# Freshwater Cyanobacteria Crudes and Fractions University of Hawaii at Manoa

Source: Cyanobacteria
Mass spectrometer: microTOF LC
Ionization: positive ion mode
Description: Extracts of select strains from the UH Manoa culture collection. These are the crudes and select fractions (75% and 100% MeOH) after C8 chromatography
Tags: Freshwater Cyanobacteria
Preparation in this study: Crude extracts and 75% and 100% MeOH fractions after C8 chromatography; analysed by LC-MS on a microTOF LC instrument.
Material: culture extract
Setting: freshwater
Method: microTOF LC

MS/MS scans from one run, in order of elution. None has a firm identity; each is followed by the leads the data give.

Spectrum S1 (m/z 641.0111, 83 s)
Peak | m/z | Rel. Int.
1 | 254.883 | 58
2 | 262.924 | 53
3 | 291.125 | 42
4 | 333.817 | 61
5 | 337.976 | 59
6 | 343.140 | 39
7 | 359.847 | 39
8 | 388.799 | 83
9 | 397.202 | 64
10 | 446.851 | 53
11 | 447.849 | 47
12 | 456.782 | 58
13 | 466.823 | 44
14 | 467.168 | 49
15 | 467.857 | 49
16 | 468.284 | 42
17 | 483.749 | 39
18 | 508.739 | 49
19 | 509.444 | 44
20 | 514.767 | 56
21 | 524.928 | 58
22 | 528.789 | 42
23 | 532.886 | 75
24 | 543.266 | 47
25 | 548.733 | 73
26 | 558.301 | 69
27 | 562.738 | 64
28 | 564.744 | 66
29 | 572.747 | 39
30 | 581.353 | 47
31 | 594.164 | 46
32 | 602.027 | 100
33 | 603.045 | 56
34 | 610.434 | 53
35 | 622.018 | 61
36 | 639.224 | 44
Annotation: Likely inorganic or metal-containing ion. Estimated probability 0.65.

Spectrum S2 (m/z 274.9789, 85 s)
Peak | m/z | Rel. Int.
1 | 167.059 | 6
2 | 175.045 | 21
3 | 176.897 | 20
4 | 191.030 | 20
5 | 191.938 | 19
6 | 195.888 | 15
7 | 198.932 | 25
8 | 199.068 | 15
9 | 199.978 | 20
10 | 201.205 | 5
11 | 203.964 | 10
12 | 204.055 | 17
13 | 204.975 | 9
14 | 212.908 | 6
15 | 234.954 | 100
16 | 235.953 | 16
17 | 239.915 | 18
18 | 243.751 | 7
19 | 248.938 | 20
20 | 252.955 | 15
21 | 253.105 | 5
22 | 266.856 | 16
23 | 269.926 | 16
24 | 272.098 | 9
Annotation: Likely inorganic or metal-containing ion. Estimated probability 0.65.

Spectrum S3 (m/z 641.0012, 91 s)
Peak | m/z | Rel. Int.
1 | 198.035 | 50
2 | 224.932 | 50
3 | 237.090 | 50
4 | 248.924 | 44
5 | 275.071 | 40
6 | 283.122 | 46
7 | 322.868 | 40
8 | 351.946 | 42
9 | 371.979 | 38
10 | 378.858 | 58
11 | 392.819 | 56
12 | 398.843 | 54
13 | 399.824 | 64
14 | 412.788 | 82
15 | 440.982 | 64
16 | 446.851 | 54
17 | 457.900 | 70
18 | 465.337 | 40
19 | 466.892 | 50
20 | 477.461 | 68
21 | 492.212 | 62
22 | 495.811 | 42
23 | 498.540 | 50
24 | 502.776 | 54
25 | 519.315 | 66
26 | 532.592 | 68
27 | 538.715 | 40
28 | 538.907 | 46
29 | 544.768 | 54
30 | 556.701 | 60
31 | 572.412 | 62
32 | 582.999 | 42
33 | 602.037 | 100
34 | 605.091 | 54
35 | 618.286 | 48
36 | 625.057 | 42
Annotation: Likely inorganic or metal-containing ion. Estimated probability 0.65.

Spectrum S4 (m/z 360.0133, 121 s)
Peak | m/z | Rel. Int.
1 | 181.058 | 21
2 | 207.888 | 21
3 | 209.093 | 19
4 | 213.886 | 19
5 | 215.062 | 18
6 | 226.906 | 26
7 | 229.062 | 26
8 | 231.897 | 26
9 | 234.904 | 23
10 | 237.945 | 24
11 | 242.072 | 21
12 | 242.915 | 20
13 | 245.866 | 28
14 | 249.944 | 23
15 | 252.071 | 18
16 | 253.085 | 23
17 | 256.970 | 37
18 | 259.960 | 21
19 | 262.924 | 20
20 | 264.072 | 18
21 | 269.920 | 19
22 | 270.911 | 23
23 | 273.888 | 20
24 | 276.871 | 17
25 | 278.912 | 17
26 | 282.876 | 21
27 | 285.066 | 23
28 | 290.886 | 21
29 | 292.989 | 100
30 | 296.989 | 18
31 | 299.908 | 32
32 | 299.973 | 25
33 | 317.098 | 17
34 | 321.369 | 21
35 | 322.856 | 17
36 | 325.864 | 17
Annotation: Likely inorganic or metal-containing ion. Estimated probability 0.65.

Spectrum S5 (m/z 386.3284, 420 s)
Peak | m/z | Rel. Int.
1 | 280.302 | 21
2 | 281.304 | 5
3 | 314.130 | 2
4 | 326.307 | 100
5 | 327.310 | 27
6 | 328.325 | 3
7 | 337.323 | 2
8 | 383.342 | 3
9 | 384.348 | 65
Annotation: Ion formula probably C22H44NO4+.

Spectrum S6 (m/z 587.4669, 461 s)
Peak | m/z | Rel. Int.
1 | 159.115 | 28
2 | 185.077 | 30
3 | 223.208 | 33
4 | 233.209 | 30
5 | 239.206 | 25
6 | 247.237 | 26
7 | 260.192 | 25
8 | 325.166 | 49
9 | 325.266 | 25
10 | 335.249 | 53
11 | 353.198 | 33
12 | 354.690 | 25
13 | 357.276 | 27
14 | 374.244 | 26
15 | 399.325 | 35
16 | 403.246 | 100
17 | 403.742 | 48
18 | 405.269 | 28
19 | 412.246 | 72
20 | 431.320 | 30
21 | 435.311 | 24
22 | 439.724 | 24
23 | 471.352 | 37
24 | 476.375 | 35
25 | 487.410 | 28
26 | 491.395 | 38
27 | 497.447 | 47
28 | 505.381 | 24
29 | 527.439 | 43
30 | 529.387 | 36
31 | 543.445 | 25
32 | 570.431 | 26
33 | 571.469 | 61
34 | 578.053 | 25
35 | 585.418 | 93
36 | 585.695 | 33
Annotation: Ion formula probably C37H63O5+. Another ion of the same compound would help confirm this. Some main peaks are unassigned, so the spectrum may be mixed.

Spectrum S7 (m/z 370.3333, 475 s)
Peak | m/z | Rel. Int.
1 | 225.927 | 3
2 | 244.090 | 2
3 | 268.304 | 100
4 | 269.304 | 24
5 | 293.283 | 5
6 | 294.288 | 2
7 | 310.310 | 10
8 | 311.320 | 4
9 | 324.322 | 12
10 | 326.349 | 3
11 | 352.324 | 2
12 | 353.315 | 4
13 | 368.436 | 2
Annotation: Ion formula probably C22H44NO3+. Some main peaks are unassigned, so the spectrum may be mixed.

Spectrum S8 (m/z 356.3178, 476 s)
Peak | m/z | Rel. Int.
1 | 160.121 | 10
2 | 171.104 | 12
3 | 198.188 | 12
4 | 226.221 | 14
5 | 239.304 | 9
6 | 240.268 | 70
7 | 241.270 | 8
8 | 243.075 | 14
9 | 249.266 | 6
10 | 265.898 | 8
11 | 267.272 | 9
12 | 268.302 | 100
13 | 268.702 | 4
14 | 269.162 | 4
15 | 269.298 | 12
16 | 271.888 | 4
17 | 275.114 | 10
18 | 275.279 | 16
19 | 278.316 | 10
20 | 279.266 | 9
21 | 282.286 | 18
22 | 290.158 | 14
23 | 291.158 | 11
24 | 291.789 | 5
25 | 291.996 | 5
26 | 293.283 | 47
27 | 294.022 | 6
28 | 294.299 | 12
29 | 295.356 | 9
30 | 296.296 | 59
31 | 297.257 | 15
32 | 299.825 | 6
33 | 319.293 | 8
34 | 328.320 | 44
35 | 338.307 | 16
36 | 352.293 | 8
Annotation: Ion formula probably C21H42NO3+.

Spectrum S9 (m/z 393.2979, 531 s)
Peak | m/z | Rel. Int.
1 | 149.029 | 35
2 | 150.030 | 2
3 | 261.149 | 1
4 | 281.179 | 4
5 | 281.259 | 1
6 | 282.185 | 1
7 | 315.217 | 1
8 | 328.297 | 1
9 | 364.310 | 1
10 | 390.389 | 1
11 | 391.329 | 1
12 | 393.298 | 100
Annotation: Ion formula probably C22H42NaO4+.

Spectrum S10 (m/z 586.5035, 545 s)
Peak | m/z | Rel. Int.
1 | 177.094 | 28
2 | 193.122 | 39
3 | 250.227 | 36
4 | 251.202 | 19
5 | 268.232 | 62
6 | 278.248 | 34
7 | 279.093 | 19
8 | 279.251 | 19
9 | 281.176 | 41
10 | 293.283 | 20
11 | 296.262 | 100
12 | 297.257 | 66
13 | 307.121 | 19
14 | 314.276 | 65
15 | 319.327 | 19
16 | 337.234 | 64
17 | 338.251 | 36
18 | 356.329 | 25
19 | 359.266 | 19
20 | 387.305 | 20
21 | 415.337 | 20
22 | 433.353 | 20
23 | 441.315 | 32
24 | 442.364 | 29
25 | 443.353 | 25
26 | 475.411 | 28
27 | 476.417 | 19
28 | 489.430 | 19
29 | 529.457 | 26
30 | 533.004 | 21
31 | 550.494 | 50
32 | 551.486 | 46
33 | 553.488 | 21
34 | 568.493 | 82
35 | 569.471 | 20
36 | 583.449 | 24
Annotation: Ion formula probably C34H68NO6+.

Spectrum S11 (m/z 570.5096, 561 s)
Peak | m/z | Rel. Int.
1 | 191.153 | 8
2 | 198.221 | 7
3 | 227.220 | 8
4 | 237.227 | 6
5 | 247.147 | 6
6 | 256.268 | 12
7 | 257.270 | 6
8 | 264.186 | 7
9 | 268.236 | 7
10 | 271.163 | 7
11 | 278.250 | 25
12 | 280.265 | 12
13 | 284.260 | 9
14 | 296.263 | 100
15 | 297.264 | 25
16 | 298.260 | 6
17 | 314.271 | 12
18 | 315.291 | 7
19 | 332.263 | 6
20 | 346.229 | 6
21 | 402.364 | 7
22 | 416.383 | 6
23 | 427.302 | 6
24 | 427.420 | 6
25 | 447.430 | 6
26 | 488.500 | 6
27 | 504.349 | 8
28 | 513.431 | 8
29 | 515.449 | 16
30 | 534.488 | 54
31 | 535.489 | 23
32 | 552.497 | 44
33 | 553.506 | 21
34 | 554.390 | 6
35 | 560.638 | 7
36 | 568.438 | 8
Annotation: The ion is C34H68NO5+.

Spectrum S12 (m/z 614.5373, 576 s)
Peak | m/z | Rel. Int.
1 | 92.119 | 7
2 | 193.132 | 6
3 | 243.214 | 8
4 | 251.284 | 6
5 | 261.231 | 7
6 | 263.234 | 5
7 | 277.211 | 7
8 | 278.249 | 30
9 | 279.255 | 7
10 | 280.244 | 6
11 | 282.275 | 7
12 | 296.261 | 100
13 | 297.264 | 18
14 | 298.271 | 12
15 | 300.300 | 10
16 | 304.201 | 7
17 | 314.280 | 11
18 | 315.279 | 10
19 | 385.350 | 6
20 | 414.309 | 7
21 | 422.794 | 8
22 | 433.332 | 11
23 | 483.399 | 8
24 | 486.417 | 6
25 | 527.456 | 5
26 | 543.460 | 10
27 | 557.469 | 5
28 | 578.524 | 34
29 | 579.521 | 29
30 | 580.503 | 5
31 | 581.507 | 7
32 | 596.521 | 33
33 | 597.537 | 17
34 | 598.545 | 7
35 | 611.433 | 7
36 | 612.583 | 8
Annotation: Ion formula probably C36H72NO6+.

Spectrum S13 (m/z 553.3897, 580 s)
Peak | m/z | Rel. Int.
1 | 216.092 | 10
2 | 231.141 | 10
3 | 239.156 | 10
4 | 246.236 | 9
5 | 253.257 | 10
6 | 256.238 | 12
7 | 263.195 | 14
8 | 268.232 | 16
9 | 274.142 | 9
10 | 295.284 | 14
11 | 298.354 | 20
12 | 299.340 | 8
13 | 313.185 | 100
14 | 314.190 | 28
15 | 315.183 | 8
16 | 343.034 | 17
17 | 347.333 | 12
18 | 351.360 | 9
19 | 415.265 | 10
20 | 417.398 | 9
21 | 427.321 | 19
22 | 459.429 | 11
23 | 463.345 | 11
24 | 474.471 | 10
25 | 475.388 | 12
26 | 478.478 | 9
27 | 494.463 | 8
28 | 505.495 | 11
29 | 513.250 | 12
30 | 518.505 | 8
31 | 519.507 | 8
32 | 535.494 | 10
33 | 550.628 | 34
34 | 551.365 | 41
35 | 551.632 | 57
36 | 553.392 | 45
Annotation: Ion formula probably C30H58NaO5S+. A better scan would help confirm this.

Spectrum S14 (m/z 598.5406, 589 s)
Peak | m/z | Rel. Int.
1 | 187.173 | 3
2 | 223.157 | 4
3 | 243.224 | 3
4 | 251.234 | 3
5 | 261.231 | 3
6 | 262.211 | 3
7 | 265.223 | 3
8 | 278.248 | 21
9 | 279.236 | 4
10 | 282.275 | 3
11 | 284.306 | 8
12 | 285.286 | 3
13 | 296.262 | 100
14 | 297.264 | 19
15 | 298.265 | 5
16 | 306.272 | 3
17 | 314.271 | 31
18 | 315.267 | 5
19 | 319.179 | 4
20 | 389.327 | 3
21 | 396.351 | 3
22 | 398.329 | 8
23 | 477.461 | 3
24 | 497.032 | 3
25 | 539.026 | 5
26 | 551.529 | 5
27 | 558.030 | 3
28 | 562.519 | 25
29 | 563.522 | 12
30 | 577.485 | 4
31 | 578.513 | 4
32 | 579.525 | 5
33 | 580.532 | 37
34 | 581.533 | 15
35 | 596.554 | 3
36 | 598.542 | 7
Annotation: The ion is C36H72NO5+.

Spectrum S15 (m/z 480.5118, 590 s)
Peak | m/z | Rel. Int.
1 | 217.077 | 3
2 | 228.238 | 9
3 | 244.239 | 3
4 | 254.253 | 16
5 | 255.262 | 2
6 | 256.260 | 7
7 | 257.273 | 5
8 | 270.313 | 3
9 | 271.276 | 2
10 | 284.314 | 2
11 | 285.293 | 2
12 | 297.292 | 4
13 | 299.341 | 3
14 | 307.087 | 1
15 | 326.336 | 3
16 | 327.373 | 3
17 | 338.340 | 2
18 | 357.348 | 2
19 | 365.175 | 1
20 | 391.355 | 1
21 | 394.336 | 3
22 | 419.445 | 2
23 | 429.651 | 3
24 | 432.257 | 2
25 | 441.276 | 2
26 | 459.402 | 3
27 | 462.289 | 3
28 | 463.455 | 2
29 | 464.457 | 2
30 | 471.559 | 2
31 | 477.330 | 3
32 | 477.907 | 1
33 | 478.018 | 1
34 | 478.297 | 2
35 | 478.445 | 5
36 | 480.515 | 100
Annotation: Ion formula probably C32H66NO+. A better scan would help confirm this.

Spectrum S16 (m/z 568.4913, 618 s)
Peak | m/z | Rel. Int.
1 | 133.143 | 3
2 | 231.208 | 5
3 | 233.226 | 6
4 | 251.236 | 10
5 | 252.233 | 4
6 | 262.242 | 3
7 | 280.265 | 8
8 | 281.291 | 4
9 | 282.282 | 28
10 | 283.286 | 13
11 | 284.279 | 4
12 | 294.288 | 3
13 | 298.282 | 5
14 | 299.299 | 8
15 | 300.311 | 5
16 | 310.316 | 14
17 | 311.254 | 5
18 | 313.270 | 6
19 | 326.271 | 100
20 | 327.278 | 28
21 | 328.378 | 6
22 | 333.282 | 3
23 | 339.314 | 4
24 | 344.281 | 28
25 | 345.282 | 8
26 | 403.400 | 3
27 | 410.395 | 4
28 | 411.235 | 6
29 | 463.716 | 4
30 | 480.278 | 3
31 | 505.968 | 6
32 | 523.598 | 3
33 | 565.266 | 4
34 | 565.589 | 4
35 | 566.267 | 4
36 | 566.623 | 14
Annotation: Ion formula probably C34H66NO5+.
